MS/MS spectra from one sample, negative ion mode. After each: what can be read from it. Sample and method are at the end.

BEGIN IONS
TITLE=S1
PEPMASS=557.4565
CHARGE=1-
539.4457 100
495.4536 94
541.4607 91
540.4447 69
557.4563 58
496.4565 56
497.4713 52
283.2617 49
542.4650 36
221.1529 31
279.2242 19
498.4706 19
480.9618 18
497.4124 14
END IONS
Neutral losses: H2O to 539.4457. Tentative formulas, best first: C36H61O4- (score 0.59, explains 47%); C33H65O4S- (score 0.41, explains 47%). The first would be C36H62O4 as [M-H]-. If C36H61O4-: assigned ions: 539.4457 C36H59O3-, 495.4536 C35H59O-, 283.2617 C18H35O2-, 221.1529 C14H21O2-. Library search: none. RT = 642 s Energy setting: 42.

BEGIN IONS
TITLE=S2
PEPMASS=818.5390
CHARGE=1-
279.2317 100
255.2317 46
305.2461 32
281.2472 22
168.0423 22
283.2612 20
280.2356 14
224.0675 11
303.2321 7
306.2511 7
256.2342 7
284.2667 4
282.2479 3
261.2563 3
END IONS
Ion formula probably C44H82ClNO8P-. RT = 674 s Energy setting: 63.
Annotated peaks: 255.2317 C16H31O2- | 279.2317 C18H31O2- | 281.2472 C18H33O2- | 283.2612 C18H35O2- | 303.2321 C20H31O2- | 305.2461 C20H33O2-

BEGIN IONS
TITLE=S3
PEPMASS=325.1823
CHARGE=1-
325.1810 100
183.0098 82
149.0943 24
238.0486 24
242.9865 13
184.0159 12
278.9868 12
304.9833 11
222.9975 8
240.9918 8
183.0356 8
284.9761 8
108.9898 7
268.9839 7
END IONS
Ion formula probably C18H29O3S-. RT = 767 s Energy setting: 24.

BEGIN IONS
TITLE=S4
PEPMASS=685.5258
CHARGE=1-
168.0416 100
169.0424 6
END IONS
Likely the lipid SM 33:2;O2 (C38H75N2O6P, [M-H]-). RT = 640 s Energy setting: 52.
Annotated peaks: 168.0416 C4H11NO4P-

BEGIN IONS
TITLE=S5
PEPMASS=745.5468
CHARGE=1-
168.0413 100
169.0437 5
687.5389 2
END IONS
A weak lead: SM 33:2;O2, C38H75N2O6P, [M+CH3COO]-. This ion alone may not settle the call. RT = 644 s Energy setting: 57.
Annotated peaks: 168.0413 C4H11NO4P-

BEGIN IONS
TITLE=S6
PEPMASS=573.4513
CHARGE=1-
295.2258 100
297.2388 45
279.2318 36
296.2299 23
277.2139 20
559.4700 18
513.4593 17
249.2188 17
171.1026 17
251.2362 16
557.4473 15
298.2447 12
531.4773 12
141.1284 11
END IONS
No confident formula. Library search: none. RT = 643 s Energy setting: 43.

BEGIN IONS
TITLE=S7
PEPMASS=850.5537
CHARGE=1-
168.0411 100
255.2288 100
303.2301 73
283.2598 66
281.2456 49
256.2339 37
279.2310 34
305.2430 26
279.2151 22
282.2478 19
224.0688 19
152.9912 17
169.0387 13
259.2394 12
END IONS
C47H81NO10P-; most likely C46H80NO8P as [M+HCOO]-. No structure assigned. RT = 676 s Energy setting: 66.
Annotated peaks: 168.0411 C4H11NO4P- | 279.2151 C14H31O5- | 279.2310 C18H31O2- | 281.2456 C18H33O2- | 303.2301 C20H31O2-

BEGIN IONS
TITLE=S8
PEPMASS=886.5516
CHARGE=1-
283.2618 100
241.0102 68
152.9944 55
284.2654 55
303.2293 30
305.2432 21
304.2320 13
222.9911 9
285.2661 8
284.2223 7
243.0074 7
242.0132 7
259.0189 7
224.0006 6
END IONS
Likely the lipid PI 38:4 (C47H83O13P, [M-H]-). What was isolated is the M+1 isotope of that ion. RT = 663 s Energy setting: 68.

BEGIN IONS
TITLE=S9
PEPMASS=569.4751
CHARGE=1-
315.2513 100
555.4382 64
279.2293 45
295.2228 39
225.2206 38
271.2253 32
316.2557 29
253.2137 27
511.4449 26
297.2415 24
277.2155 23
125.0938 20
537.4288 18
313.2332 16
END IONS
Ion formula probably C34H65O6-. RT = 628 s Energy setting: 43.
Annotated peaks: 225.2206 C15H29O- | 253.2137 C16H29O2- | 271.2253 C16H31O3- | 277.2155 C18H29O2- | 279.2293 C18H31O2- | 297.2415 C18H33O3- | 315.2513 C18H35O4-

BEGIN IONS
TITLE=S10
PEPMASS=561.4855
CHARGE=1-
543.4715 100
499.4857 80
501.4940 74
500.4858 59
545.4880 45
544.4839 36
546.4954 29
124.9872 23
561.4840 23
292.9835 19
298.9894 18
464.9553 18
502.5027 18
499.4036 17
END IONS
Ion formula probably C36H65O4-. Much of the strong signal is not assigned to this ion. RT = 660 s Energy setting: 42.

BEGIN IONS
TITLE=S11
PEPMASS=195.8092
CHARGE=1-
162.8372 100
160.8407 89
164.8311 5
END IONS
Likely inorganic or metal-containing ion. RT = 756 s Energy setting: 13.2.

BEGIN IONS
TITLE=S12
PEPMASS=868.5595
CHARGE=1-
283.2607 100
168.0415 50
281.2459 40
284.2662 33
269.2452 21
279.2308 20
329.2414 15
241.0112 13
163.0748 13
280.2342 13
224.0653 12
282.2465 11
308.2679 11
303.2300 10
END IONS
Ion formula probably C45H84NNaO11P-. This ion alone may not settle the call. RT = 682 s Energy setting: 67.
Annotated peaks: 163.0748 C10H11O2- | 224.0653 C5H16NNaO5P- | 269.2452 C17H33O2- | 279.2308 C18H31O2- | 281.2459 C18H33O2- | 283.2607 C18H35O2- | 303.2300 C20H31O2-

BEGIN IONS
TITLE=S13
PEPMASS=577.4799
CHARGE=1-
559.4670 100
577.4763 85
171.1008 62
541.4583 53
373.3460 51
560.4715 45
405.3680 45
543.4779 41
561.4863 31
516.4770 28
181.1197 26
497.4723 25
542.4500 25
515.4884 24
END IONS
Ion formula probably C36H65O5-. This scan alone may not settle the call. RT = 622 s Energy setting: 44.

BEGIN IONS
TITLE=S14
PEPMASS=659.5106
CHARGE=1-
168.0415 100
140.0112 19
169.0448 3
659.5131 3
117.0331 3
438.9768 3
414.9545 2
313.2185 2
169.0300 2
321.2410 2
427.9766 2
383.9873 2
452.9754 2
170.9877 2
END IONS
A weak lead: PE-Cer 34:1;O2, C36H73N2O6P, [M-H]-. RT = 639 s Energy setting: 50.3.
Annotated peaks: 140.0112 C2H7NO4P- | 168.0415 C4H11NO4P- | 659.5131 C36H72N2O6P- precursor

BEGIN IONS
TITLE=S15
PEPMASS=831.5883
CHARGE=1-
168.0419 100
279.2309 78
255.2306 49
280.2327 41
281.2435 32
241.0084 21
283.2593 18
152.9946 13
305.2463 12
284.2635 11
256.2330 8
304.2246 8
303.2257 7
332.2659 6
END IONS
Likely the lipid PC 36:2 (C44H84NO8P, [M+HCOO]-). What was isolated is the M+1 isotope of that ion. RT = 689 s Energy setting: 64.

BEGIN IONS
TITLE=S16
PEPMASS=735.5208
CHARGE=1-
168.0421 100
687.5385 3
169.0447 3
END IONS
A weak lead: SM 34:2;O2, C39H77N2O6P, [M+Cl]-. This scan alone may not settle the call. RT = 651 s Energy setting: 56.

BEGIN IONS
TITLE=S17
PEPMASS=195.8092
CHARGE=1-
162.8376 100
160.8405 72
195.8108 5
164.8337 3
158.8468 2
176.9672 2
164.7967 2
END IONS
Likely inorganic or metal-containing ion. RT = 716 s Energy setting: 13.2.

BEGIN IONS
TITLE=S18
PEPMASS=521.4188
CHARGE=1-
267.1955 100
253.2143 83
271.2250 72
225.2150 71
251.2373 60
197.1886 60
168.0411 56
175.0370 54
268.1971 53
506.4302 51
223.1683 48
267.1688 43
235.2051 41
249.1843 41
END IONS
Ion formula probably C32H57O5-. RT = 626 s Energy setting: 39.

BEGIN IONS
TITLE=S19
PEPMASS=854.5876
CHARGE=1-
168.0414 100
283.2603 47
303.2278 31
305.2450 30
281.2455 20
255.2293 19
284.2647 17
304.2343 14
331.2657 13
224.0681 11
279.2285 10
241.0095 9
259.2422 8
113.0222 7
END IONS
Ion formula probably C47H85NO10P-. Likely class: Glycerophospholipids. RT = 691 s Energy setting: 65.9.
Annotated peaks: 168.0414 C4H11NO4P- | 224.0681 C7H15NO5P- | 241.0095 C6H10O8P- | 259.2422 C19H31- | 281.2455 C18H33O2- | 283.2603 C18H35O2- | 305.2450 C20H33O2-

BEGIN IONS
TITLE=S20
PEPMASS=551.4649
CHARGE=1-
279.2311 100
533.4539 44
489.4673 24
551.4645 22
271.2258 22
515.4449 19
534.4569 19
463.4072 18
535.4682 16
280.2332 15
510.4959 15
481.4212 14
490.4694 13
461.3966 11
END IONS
Ion formula probably C34H63O5-. RT = 627 s Energy setting: 42.
Annotated peaks: 271.2258 C16H31O3- | 279.2311 C18H31O2- | 461.3966 C30H53O3- loss of C4H10O2 | 481.4212 C30H57O4- loss of C4H6O | 515.4449 C34H59O3- loss of 2 H2O | 533.4539 C34H61O4- loss of H2O | 551.4645 C34H63O5- precursor

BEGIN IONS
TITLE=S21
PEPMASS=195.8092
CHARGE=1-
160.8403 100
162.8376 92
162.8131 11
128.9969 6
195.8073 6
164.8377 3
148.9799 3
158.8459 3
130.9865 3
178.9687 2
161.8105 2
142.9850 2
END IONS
Likely inorganic or metal-containing ion. RT = 623 s Energy setting: 13.2.

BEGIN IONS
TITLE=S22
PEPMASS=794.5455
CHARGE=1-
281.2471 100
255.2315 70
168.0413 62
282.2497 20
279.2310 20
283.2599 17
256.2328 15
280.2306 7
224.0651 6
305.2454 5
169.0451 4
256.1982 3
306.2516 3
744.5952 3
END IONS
A weak lead: PC 34:1, C42H82NO8P, [M+Cl]-. RT = 696 s Energy setting: 61.1.
Annotated peaks: 255.2315 C16H31O2- | 279.2310 C18H31O2- | 281.2471 C18H33O2- | 305.2454 C20H33O2-

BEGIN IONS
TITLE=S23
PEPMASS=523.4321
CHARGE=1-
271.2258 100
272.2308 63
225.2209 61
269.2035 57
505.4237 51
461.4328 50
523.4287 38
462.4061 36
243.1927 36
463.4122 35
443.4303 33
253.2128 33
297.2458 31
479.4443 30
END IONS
Ion formula C32H59O5-; adduct and structure open. RT = 627 s Energy setting: 39.

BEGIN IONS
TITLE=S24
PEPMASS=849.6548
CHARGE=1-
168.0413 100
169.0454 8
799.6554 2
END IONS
A weak lead: SM 42:1;O2, C47H95N2O6P, [M+Cl]-. RT = 760 s Energy setting: 66.

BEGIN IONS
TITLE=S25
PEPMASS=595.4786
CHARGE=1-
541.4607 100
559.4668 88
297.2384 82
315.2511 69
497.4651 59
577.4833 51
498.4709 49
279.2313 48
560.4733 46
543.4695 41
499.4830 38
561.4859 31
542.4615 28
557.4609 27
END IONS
The ion at 297.2384 would be the monomer if this is a proton-bound dimer. No confident formula. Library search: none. RT = 647 s Energy setting: 45.

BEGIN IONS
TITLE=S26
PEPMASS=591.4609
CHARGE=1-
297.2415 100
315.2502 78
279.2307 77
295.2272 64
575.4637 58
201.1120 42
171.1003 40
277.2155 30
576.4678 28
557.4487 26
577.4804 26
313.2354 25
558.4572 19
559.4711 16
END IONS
Ion formula probably C36H63O6-. This ion alone may not settle the call. RT = 625 s Energy setting: 45.
Annotated peaks: 171.1003 C9H15O3- | 201.1120 C10H17O4- | 277.2155 C18H29O2- | 279.2307 C18H31O2- | 295.2272 C18H31O3- | 297.2415 C18H33O3- | 313.2354 C18H33O4- | 315.2502 C18H35O4-

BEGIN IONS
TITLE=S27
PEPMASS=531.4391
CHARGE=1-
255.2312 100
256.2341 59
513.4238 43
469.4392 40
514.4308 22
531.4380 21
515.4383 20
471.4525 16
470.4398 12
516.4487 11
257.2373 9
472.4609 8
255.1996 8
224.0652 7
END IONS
Ion formula probably C34H59O4-. This scan alone may not settle the call. RT = 638 s Energy setting: 40.

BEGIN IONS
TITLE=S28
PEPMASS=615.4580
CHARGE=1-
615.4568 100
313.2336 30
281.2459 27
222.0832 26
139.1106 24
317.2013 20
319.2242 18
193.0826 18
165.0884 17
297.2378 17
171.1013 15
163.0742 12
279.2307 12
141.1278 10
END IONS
Ion formula probably C36H64NaO6-. This ion alone may not settle the call. RT = 623 s Energy setting: 47.

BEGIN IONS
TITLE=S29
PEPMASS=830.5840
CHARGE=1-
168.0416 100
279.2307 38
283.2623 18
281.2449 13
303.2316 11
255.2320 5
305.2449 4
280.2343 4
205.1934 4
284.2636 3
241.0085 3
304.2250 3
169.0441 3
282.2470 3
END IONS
Likely the lipid PC 36:2 (C44H84NO8P, [M+HCOO]-). RT = 705 s Energy setting: 64.
Annotated peaks: 168.0416 C4H11NO4P- | 255.2320 C16H31O2- | 279.2307 C18H31O2- | 281.2449 C18H33O2- | 283.2623 C18H35O2- | 303.2316 C20H31O2- | 305.2449 C20H33O2-

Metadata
Organism or sample type: Homo sapiens
MS platform: Agilent 6550 QTOF
Preparation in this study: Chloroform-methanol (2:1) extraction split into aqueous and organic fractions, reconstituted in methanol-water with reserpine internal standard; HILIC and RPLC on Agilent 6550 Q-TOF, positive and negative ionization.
This injection: material: follicular fluid; method: RPLC negative mode; sample source: Follicular fluid; fertility status: Control
Project: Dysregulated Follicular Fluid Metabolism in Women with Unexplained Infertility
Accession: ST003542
